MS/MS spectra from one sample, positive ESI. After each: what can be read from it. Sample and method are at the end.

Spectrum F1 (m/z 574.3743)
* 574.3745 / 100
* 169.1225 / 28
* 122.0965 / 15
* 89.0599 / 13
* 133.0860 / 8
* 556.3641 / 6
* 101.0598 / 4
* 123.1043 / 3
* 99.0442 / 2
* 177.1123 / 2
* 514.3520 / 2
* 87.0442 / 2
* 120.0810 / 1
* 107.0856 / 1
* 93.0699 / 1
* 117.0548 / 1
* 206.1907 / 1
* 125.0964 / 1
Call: Tentative composition C33H52NO7+. This scan alone may not settle the call. Retention time: 407 s.
Peak formulas, by exact mass: 574.3745: C33H52NO7+ (precursor) | 556.3641: C33H50NO6+ (loss of H2O) | 514.3520: C31H48NO5+ (loss of C2H4O2) | 206.1907: C14H24N+ | 169.1225: C10H17O2+ | 125.0964: C8H13O+ | 122.0965: C8H12N+ | 120.0810: C8H10N+ | 117.0548: C5H9O3+ | 107.0856: C8H11+ | 101.0598: C5H9O2+ | 99.0442: C5H7O2+ | 93.0699: C7H9+ | 87.0442: C4H7O2+

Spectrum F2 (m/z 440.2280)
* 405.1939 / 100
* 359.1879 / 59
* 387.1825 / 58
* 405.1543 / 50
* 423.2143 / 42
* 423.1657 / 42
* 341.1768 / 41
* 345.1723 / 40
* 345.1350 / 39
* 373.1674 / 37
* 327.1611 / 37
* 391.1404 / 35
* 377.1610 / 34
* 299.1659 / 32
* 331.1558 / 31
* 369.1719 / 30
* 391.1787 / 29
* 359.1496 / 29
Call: Ion formula C22H34NO8+; adduct and structure open. This scan alone may not settle the call. Retention time: 399 s.

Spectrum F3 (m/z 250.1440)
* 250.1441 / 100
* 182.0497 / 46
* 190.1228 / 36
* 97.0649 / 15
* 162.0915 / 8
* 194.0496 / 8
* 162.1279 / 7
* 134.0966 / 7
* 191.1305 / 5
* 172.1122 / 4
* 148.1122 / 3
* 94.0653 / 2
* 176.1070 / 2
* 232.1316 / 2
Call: Ion formula C14H20NO3+; adduct and structure open. Retention time: 418 s.
Peak formulas, by exact mass: 250.1441: C14H20NO3+ (precursor) | 191.1305: C12H17NO+• | 190.1228: C12H16NO+ (loss of C2H4O2) | 176.1070: C11H14NO+ (loss of C3H6O2) | 172.1122: C12H14N+ (loss of C2H6O3) | 162.1279: C11H16N+ (loss of C3H4O3) | 162.0915: C10H12NO+ (loss of C4H8O2) | 148.1122: C10H14N+ (loss of C4H6O3) | 134.0966: C9H12N+ (loss of C5H8O3) | 97.0649: C6H9O+ (loss of C8H11NO2) | 94.0653: C6H8N+ (loss of C8H12O3)

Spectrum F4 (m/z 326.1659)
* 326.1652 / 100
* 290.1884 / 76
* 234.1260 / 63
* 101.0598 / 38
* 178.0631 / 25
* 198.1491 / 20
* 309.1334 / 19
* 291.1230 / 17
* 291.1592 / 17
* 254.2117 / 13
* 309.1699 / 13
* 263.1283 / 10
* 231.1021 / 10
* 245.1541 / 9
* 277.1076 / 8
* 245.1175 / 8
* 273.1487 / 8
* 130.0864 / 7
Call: Neutral losses: HCl to 290.1884. Low-mass fragments fit 101.0598 C5H9O2+. Retention time: 385 s.

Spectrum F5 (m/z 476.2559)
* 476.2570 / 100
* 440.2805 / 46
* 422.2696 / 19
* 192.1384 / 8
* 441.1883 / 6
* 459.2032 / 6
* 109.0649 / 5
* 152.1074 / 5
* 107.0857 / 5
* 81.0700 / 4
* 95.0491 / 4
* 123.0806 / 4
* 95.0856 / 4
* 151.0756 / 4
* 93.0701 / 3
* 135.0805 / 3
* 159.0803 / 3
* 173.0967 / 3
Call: Neutral losses: HCl to 440.2805. Low-mass fragments fit 159.0803 C11H11O+, 152.1074 C9H14NO+, 151.0756 C9H11O2+, 135.0805 C9H11O+, 123.0806 C8H11O+, 109.0649 C7H9O+, 107.0857 C8H11+, 95.0856 C7H11+, 95.0491 C6H7O+, 93.0701 C7H9+, 81.0700 C6H9+. Retention time: 431 s.

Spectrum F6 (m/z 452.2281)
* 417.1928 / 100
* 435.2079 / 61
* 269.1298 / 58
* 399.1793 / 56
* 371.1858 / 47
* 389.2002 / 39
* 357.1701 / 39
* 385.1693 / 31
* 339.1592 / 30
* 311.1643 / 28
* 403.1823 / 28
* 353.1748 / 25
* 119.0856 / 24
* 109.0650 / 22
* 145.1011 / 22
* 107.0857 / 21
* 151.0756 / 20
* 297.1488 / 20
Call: Ion C23H34NO8+, likely [M+NH4]+ of C23H30O8; structure open. Retention time: 419 s.
Peak formulas, by exact mass: 371.1858: C22H27O5+ (loss of CH7NO3) | 357.1701: C21H25O5+ (loss of C2H9NO3) | 353.1748: C22H25O4+ (loss of CH9NO4) | 339.1592: C21H23O4+ (loss of C2H11NO4) | 311.1643: C20H23O3+ (loss of C3H11NO5) | 151.0756: C9H11O2+ | 145.1011: C11H13+ | 119.0856: C9H11+ | 109.0650: C7H9O+ | 107.0857: C8H11+

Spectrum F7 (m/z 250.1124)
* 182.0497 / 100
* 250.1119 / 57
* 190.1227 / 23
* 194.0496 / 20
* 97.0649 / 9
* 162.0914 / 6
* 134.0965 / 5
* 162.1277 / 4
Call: [M+H]+ of C11H15N5S, probably N-(3-methylbut-2-enyl)-2-methylsulfanyl-7H-purin-6-amine, CSc1nc(NCC=C(C)C)c2[nH]cnc2n1. Likely class: Imidazopyrimidines. Retention time: 419 s.
Peak formulas, by exact mass: 250.1119: C11H16N5S+ (precursor) | 194.0496: C7H8N5S+ (loss of C4H8) | 182.0497: C6H8N5S+ (loss of C5H8) | 134.0965: C9H12N+ (loss of C2H4N4S)
Possible structures for C11H15N5S [M+H]+ (probability): N-(3-methylbut-2-enyl)-2-methylsulfanyl-7H-purin-6-amine, CSc1nc(NCC=C(C)C)c2[nH]cnc2n1, p=0.76 | something else, p=0.24

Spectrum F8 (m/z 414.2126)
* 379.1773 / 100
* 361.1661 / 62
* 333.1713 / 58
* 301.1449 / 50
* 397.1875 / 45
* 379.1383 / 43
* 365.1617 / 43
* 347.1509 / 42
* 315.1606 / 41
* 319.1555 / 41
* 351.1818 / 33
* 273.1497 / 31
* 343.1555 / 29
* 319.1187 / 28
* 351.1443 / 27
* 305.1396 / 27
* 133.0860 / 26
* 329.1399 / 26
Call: Ion C20H32NO8+, likely [M+NH4]+ of C20H28O8; structure open. Retention time: 385 s.

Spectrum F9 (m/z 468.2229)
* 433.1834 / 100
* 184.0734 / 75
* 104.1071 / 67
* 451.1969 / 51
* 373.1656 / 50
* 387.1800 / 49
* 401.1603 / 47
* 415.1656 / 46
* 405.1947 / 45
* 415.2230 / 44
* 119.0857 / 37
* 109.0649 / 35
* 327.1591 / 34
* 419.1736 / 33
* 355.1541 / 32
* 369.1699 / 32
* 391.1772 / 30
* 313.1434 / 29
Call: Neutral losses: NH3 to 451.1969. Low-mass fragments fit 119.0857 C9H11+, 109.0649 C7H9O+, 104.1071 C5H14NO+. Possible markers: 104.1071 (choline). Retention time: 415 s.

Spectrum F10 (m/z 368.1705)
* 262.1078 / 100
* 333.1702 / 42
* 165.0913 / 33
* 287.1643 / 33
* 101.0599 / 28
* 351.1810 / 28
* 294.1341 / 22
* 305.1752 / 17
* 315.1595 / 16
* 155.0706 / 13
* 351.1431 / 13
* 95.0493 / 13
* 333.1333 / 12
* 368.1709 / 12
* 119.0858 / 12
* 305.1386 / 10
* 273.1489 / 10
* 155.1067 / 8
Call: Tentative composition C18H26NO7+. Retention time: 418 s.
Peak formulas, by exact mass: 368.1709: C18H26NO7+ (precursor) | 333.1333: C18H21O6+ (loss of H2O + NH3) | 305.1386: C17H21O5+ (loss of CH5NO2) | 294.1341: C15H20NO5+ (loss of C3H6O2) | 273.1489: C17H21O3+ (loss of CH5NO4) | 262.1078: C14H16NO4+ (loss of C4H10O3) | 165.0913: C10H13O2+ | 155.1067: C9H15O2+ | 155.0706: C8H11O3+ | 119.0858: C9H11+ | 101.0599: C5H9O2+ | 95.0493: C6H7O+

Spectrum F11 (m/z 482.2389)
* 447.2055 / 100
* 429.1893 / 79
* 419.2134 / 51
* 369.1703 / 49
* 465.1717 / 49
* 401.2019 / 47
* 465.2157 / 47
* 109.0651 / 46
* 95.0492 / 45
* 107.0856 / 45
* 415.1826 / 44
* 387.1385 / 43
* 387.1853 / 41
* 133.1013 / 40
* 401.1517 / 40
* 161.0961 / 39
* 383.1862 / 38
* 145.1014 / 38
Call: Ion C24H36NO9+, likely [M+NH4]+ of C24H32O9; structure open. Retention time: 414 s.
Peak formulas, by exact mass: 383.1862: C23H27O5+ (loss of CH9NO4) | 369.1703: C22H25O5+ (loss of C2H11NO4) | 161.0961: C11H13O+ | 145.1014: C11H13+ | 133.1013: C10H13+ | 109.0651: C7H9O+ | 107.0856: C8H11+ | 95.0492: C6H7O+

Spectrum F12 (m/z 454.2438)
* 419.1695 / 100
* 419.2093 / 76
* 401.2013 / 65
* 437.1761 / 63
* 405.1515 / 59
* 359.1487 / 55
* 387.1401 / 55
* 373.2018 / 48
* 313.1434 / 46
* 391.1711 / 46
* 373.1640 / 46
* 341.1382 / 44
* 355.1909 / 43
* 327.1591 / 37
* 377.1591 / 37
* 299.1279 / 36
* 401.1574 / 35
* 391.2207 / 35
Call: Ion formula C23H36NO8+; adduct and structure open. Retention time: 412 s.
Peak formulas, by exact mass: 377.1591: C20H25O7+ (loss of C3H11NO) | 373.2018: C22H29O5+ (loss of CH7NO3) | 373.1640: C21H25O6+ (loss of C2H11NO2) | 359.1487: C20H23O6+ (loss of C3H13NO2) | 355.1909: C22H27O4+ (loss of CH9NO4) | 341.1382: C20H21O5+ (loss of C3H15NO3) | 327.1591: C20H23O4+ (loss of C3H13NO4)

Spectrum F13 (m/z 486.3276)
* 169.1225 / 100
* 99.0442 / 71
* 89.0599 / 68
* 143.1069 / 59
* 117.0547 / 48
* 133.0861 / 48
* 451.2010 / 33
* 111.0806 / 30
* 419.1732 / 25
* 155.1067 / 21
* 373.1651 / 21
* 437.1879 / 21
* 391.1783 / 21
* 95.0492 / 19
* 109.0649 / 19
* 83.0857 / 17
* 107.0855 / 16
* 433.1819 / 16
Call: Ion C22H48NO10+, likely [M+NH4]+ of C22H44O10; structure open. Retention time: 424 s.
Peak formulas, by exact mass: 169.1225: C10H17O2+ | 155.1067: C9H15O2+ | 143.1069: C8H15O2+ | 133.0861: C6H13O3+ | 117.0547: C5H9O3+ | 111.0806: C7H11O+ | 109.0649: C7H9O+ | 107.0855: C8H11+ | 99.0442: C5H7O2+ | 95.0492: C6H7O+ | 89.0599: C4H9O2+ | 83.0857: C6H11+

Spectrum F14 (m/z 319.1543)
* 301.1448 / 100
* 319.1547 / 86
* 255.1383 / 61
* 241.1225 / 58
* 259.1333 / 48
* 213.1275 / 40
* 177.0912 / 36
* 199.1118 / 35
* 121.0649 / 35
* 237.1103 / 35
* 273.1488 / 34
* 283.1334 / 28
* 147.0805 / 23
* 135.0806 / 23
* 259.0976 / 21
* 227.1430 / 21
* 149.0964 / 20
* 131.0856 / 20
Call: Ion C18H23O5+, likely [M+H]+ of C18H22O5; structure open. Retention time: 413 s.
Peak formulas, by exact mass: 319.1547: C18H23O5+ (precursor) | 283.1334: C18H19O3+ (loss of 2 H2O) | 273.1488: C17H21O3+ (loss of CH2O2) | 259.1333: C16H19O3+ (loss of C2H4O2) | 259.0976: C15H15O4+ (loss of C3H8O) | 255.1383: C17H19O2+ (loss of CH2O2 + H2O) | 241.1225: C16H17O2+ (loss of C2H6O3) | 227.1430: C16H19O+ (loss of C2H4O4) | 213.1275: C15H17O+ (loss of C3H6O4) | 199.1118: C14H15O+ (loss of C4H8O4) | 177.0912: C11H13O2+ (loss of C7H10O3) | 149.0964: C10H13O+ (loss of C8H10O4) | 147.0805: C10H11O+ (loss of C8H12O4) | 135.0806: C9H11O+ (loss of C9H12O4) | 131.0856: C10H11+ (loss of C8H12O5) | 121.0649: C8H9O+ (loss of C10H14O4)

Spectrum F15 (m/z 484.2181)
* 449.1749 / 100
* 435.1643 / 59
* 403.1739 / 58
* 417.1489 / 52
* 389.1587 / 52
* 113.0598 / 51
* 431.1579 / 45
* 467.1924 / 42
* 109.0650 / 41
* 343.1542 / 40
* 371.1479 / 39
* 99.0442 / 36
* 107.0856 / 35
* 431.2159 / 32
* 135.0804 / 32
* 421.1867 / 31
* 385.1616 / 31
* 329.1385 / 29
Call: Ion formula C23H34NO10+; adduct and structure open. Retention time: 395 s.
Peak formulas, by exact mass: 467.1924: C23H31O10+ (loss of NH3) | 435.1643: C22H27O9+ (loss of CH7NO) | 431.2159: C20H33NO9+• | 421.1867: C22H29O8+ (loss of CH5NO2) | 389.1587: C21H25O7+ (loss of C2H9NO3) | 343.1542: C20H23O5+ (loss of C3H11NO5) | 135.0804: C9H11O+ | 113.0598: C6H9O2+ | 109.0650: C7H9O+ | 107.0856: C8H11+ | 99.0442: C5H7O2+

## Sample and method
Source given for the study: Ocean Environmental Samples
MS platform: Q Exactive
Method: Q Exactive
Data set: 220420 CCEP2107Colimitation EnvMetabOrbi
Keywords: Ocean
Repository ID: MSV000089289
